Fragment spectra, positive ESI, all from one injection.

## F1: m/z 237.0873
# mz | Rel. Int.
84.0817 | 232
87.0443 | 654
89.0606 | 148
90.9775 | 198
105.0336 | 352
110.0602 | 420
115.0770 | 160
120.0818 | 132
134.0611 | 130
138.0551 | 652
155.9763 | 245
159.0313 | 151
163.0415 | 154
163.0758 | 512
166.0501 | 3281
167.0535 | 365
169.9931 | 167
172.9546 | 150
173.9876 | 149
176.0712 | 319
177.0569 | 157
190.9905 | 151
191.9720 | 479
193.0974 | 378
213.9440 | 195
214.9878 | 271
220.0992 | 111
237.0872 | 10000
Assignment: Ion formula probably C11H13N2O4+. It comes off at 41 s.
Assigned peaks: 84.0817 C5H10N+; 87.0443 C4H7O2+; 89.0606 C4H9O2+; 105.0336 C7H5O+; 110.0602 C6H8NO+; 120.0818 C8H10N+; 138.0551 C7H8NO2+; 163.0758 C10H11O2+; 166.0501 C8H8NO3+; 176.0712 C10H10NO2+; 193.0974 C10H13N2O2+; 237.0872 C11H13N2O4+ precursor

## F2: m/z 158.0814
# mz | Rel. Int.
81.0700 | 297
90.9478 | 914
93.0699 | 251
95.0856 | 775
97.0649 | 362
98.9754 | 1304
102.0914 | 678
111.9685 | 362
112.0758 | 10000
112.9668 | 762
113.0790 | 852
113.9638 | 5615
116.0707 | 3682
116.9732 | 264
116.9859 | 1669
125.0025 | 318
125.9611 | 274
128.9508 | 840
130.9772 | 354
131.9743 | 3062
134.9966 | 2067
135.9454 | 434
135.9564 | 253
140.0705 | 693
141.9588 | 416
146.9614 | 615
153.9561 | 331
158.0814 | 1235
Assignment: The ion is C7H12NO3+. It comes off at 41 s.

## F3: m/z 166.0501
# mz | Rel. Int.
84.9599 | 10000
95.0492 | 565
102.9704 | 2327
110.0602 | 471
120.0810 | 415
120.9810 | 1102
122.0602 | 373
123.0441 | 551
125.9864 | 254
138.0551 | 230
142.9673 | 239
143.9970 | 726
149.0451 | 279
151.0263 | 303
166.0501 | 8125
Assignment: Likely calcium adduct ion: CaC2H12N3O3+. It comes off at 42 s.

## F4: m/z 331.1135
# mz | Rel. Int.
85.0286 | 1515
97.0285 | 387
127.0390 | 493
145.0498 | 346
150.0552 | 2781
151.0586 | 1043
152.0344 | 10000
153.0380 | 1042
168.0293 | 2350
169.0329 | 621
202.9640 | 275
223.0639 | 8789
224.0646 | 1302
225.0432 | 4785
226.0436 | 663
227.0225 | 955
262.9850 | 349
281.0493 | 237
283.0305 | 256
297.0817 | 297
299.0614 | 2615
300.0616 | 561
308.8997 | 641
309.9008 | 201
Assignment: C13H19N2O8+; most likely C13H15NO8 as [M+NH4]+. No structure assigned. It comes off at 42 s.

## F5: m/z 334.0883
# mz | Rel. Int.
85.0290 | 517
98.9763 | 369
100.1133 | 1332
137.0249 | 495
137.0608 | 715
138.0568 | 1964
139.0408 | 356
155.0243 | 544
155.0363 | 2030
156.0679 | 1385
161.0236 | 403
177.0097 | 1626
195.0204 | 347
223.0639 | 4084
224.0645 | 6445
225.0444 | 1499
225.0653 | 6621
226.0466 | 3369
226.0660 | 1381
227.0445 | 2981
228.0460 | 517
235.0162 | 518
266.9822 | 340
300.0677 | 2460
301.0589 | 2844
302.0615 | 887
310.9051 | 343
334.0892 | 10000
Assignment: Ion formula probably C14H17NNaO7+. Another ion of the same compound would help confirm this. It comes off at 43 s.

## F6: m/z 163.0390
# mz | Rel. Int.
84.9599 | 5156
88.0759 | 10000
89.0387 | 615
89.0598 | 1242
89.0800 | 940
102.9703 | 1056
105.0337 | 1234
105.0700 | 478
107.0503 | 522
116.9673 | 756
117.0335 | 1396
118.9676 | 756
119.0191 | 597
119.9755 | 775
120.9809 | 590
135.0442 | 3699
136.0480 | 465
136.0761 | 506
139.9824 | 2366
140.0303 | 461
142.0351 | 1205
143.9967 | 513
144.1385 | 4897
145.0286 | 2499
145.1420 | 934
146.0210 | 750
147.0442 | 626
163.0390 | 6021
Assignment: C9H7O3+; most likely C9H6O3 as [M+H]+. No structure assigned. Much of the strong signal is not assigned to this ion. It comes off at 44 s.

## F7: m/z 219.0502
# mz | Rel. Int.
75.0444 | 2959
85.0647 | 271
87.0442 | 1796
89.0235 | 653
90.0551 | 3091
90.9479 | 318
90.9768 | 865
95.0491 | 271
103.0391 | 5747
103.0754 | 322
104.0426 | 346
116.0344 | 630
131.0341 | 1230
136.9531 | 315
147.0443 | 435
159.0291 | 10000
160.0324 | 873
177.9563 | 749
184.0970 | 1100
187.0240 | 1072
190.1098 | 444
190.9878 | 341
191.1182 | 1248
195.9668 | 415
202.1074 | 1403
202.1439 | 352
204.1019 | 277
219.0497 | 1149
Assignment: C8H11O7+; most likely C8H10O7 as [M+H]+. No structure assigned. This scan alone may not settle the call. It comes off at 45 s.
Assigned peaks: 75.0444 C3H7O2+; 87.0442 C4H7O2+; 89.0235 C3H5O3+; 103.0391 C4H7O3+; 131.0341 C5H7O4+; 159.0291 C6H7O5+; 187.0240 C7H7O6+; 219.0497 C8H11O7+ precursor

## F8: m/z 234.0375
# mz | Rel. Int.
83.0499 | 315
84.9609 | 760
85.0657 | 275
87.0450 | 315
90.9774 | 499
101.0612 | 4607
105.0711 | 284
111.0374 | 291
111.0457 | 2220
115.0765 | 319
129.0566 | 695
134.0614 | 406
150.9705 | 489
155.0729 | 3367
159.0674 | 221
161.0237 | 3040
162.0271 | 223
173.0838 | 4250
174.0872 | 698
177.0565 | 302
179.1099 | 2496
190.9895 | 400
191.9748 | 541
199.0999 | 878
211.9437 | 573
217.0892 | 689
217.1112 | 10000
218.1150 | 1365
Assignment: The ion is C9H9NNaO5+. Another ion of the same compound would help confirm this. Much of the strong signal is not assigned to this ion. It comes off at 45 s.

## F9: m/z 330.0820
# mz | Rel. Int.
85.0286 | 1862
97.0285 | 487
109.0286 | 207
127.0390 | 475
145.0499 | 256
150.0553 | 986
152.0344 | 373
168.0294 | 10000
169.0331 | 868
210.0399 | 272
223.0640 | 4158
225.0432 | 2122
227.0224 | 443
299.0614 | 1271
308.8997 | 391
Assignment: C13H16NO9+; most likely C13H15NO9 as [M+H]+. No structure assigned. It comes off at 46 s.
Assigned peaks: 85.0286 C4H5O2+; 97.0285 C5H5O2+; 127.0390 C6H7O3+; 150.0553 C8H8NO2+; 168.0294 C7H6NO4+

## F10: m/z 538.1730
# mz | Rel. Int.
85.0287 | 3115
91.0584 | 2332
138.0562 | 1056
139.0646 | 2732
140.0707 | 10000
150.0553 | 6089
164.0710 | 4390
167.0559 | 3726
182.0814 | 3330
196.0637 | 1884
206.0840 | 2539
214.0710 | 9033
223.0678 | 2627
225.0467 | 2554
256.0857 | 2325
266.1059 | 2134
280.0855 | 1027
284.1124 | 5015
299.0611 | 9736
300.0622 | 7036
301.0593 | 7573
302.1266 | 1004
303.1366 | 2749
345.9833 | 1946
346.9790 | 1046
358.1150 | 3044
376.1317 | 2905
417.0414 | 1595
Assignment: Small ions: 85.0287 C4H5O2+. It comes off at 46 s.

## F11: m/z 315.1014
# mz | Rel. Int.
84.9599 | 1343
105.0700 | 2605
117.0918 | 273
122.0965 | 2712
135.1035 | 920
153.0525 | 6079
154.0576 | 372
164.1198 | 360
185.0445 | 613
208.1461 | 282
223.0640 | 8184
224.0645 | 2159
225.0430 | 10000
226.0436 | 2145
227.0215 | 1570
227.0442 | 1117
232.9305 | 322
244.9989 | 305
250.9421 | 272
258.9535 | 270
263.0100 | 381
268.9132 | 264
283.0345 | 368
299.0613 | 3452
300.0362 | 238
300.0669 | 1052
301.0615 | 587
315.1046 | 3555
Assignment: Small ions: 122.0965 C8H12N+, 105.0700 C8H9+. It comes off at 47 s.

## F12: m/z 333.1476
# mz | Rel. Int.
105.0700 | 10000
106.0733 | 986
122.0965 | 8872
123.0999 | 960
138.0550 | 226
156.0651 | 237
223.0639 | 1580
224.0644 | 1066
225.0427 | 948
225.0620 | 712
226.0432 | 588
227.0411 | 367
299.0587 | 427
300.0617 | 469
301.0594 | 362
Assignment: Small ions: 122.0965 C8H12N+, 105.0700 C8H9+. Tentative formulas, best first: C14H25N2O5S+ 0.08. It comes off at 48 s.

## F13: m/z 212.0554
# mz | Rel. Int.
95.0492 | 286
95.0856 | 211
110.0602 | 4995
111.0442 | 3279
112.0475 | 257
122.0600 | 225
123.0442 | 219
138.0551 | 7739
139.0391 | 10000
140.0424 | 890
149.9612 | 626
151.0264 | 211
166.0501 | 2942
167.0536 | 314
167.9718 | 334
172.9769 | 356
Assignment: [M+H]+ of C9H9NO5, probably DIMBOA, COc1ccc2c(c1)OC(O)C(=O)N2O. It comes off at 48 s.
Assigned peaks: 110.0602 C6H8NO+; 111.0442 C6H7O2+; 138.0551 C7H8NO2+; 139.0391 C7H7O3+; 166.0501 C8H8NO3+
Possible structures for C9H9NO5 [M+H]+ (probability): DIMBOA, COc1ccc2c(c1)OC(O)C(=O)N2O, p=74%; 2,5-dihydroxy-7-methoxy-4H-1,4-benzoxazin-3-one, COc1cc(O)c2c(c1)OC(O)C(=O)N2, p=3%; other, p=23%

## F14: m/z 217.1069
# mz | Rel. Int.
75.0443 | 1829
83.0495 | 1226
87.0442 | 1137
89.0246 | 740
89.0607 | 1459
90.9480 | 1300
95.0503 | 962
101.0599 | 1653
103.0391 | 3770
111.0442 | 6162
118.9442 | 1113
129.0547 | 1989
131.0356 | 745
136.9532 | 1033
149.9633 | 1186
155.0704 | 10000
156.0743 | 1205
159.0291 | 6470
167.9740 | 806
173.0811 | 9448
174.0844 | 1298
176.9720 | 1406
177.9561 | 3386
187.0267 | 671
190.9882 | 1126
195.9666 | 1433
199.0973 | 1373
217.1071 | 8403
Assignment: Ion formula probably C10H17O5+. It comes off at 49 s.
Assigned peaks: 75.0443 C3H7O2+; 83.0495 C5H7O+; 87.0442 C4H7O2+; 89.0607 C4H9O2+; 101.0599 C5H9O2+; 103.0391 C4H7O3+; 111.0442 C6H7O2+; 129.0547 C6H9O3+; 155.0704 C8H11O3+; 159.0291 C6H7O5+; 173.0811 C8H13O4+; 199.0973 C10H15O4+; 217.1071 C10H17O5+ precursor

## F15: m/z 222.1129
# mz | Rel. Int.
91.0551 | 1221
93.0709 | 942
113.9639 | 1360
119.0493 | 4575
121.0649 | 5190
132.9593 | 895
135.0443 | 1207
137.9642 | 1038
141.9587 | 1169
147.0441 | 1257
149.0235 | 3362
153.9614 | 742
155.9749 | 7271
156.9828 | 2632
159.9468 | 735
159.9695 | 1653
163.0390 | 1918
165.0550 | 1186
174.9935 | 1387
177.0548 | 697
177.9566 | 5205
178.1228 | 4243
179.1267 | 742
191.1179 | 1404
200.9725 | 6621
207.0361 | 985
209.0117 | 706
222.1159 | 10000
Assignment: Mass differences fit CO2 to 178.1228, C3H9N to 163.0390, C5H7NO3 to 93.0709. Small ions: 93.0709 C7H9+, 91.0551 C7H7+. It comes off at 50 s.

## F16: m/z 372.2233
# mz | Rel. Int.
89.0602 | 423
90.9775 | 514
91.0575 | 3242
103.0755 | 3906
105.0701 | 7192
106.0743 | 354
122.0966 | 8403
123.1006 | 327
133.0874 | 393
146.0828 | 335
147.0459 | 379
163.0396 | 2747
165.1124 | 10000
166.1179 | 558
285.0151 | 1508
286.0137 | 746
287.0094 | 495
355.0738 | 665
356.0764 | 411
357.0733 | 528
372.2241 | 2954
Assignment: Small ions: 122.0966 C8H12N+, 105.0701 C8H9+. Tentative formulas, best first: C15H34NO9+ 0.39. It comes off at 50 s.

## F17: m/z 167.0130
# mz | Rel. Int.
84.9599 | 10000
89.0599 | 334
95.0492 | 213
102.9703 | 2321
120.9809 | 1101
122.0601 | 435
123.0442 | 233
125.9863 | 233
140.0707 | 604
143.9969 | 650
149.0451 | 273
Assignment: Likely calcium adduct ion: CaC5H7N2O2+. It comes off at 50 s.

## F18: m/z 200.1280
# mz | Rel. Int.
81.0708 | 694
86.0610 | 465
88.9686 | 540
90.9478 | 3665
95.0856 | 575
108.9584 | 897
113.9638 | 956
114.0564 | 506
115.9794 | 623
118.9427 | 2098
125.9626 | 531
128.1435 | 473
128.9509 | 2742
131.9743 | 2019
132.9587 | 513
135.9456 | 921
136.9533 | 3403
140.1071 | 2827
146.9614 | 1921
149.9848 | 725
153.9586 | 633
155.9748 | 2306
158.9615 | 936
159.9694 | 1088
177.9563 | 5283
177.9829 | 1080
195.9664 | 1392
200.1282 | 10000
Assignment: Ion formula probably C10H18NO3+. Much of the strong signal is not assigned to this ion. It comes off at 51 s.

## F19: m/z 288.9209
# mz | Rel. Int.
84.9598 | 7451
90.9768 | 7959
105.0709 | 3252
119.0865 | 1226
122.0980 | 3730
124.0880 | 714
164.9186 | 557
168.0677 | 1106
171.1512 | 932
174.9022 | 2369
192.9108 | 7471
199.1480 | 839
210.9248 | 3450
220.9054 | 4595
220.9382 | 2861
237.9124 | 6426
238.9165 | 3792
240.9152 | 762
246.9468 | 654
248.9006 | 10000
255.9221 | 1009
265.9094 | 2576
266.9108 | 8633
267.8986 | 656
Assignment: Reads as inorganic or metal-containing ion. It comes off at 51 s.

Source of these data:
Organism or sample type: Zea mays with Bacillus subtilis
Instrument: Q-Exactive
Study design: Corn tissue was incubated with Bacillus subtilis and compared with untreated control corn. Plant tissues were dissected and extracted with methanol for untargeted LC-MS/MS profiling, with samples arranged in multi-well plates.
Preparation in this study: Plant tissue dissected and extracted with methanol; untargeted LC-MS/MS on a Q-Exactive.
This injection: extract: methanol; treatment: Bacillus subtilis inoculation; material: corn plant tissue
Study: Corn-Bacillus Interaction V
MassIVE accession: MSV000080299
